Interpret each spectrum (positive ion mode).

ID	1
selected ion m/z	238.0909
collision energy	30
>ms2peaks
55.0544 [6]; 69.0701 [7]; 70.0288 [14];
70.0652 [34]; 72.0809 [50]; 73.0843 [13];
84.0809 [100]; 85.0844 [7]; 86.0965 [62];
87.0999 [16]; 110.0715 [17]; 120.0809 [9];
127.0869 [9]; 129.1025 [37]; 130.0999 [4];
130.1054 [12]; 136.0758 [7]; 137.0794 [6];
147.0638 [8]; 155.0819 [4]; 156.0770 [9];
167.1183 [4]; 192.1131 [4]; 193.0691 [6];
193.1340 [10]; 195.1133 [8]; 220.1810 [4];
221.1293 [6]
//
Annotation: Best ion formula, uncertain: C11H13N2O4+. The selected precursor is its M+1 isotope peak.

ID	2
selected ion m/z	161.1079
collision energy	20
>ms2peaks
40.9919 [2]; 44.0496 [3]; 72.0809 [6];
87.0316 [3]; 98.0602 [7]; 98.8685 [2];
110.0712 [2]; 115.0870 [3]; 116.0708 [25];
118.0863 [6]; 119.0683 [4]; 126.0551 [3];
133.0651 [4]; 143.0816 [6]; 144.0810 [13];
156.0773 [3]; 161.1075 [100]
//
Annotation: Ion C10H13N2+, likely [M+H]+ of C10H12N2; structure open.

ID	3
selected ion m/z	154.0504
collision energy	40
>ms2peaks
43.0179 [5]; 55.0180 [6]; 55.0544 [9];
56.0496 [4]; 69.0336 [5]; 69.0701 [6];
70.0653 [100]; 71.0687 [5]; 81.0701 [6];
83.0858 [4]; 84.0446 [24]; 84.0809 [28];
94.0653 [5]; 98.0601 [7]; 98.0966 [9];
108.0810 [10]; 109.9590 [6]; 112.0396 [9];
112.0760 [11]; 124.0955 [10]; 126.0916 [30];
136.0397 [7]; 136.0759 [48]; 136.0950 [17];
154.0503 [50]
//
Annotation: Best ion formula, uncertain: C7H8NO3+. A better scan would help confirm this.

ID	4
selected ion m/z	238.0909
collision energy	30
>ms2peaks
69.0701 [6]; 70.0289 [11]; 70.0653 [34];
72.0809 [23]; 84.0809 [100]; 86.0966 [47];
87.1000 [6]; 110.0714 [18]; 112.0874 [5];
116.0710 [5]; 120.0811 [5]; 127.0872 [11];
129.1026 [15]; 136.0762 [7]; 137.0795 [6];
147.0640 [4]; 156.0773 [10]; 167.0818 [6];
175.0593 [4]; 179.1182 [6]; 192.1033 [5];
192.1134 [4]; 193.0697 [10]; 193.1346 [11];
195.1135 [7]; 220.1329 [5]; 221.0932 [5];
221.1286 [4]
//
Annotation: Tentatively Formylkynurenine, NC(CC(=O)c1ccccc1NC=O)C(=O)O or a related isomer (C11H12N2O4, [M+H]+). The selected precursor is its M+1 isotope peak.

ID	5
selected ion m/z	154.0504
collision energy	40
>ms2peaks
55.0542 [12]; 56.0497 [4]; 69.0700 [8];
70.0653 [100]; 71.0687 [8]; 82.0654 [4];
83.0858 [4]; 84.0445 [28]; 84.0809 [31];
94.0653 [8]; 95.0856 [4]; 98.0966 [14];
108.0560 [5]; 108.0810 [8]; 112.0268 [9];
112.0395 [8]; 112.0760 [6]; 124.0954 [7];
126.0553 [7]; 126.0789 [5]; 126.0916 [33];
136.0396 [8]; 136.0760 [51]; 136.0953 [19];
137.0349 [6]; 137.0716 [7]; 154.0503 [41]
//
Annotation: Ion C7H8NO3+, likely [M+H]+ of C7H7NO3; structure open.

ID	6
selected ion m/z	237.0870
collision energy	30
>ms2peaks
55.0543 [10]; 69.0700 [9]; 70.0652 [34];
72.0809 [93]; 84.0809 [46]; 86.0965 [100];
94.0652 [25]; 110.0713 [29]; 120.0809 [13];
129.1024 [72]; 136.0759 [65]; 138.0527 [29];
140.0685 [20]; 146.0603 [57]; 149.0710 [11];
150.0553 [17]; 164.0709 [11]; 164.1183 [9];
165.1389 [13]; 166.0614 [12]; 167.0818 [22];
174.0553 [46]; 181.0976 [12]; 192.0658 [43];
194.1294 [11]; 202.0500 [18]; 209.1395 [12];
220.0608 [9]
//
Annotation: Ion formula C11H13N2O4+; adduct and structure open.
Peak formulas, by exact mass: m/z 55.0543 C4H7+ | m/z 69.0700 C5H9+ | m/z 70.0652 C4H8N+ | m/z 84.0809 C5H10N+ | m/z 94.0652 C6H8N+ | m/z 120.0809 C8H10N+ | m/z 136.0759 C8H10NO+ | m/z 146.0603 C9H8NO+ loss of C2H5NO3 | m/z 149.0710 C8H9N2O+ loss of C3H4O3 | m/z 150.0553 C8H8NO2+ loss of C3H5NO2 | m/z 164.0709 C9H10NO2+ loss of C2H3NO2 | m/z 167.0818 C8H11N2O2+ loss of C3H2O2 | m/z 174.0553 C10H8NO2+ loss of CH5NO2 | m/z 181.0976 C9H13N2O2+ loss of C2O2 | m/z 192.0658 C10H10NO3+ loss of CH3NO | m/z 202.0500 C11H8NO3+ loss of H2O + NH3 | m/z 220.0608 C11H10NO4+ loss of NH3

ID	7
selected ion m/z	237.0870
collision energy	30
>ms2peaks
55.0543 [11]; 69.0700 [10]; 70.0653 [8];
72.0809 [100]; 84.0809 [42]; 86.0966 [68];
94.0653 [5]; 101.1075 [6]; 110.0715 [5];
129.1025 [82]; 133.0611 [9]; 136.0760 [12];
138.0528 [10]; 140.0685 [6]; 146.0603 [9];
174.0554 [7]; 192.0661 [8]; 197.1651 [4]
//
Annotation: Ion formula C11H13N2O4+; adduct and structure open. A better scan would help confirm this.

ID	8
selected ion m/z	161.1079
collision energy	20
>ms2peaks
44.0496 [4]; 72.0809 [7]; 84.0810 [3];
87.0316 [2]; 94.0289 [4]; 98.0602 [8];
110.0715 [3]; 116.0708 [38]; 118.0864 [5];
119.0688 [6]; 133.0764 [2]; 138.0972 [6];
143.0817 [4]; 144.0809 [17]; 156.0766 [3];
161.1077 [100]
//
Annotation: Ion C10H13N2+, likely [M+H]+ of C10H12N2; structure open.

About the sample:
Sample origin: Bacteroides uniformis
MS platform: Thermo Orbitrap Exploris 480
Sample metadata: medium: tryptic soy broth; material: culture supernatant; strain: strain H3; sample source: Human gut bacteria; chromatography: Reversed phase; CORTECS UPLC T3 (50 x 2.1mm, 1.6um)
Project: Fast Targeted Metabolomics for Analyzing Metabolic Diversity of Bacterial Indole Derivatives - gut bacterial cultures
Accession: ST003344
